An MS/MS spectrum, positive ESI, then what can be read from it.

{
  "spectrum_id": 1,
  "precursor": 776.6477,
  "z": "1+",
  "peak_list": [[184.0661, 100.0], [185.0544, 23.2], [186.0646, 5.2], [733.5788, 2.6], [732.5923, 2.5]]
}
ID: Tentative composition C44H89NO7P+. The selected precursor is its M+2 isotope peak. Elutes at 23.2 min.

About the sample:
Species: Homo sapiens
Acquired on: LTQ Orbitrap Velos
Study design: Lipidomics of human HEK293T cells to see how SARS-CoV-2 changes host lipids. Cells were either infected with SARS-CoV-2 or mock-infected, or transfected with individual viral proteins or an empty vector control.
Sample: material: cells; treatment: viral protein NSP7 plasmid; strain: HEK293T; time: 48 h
Data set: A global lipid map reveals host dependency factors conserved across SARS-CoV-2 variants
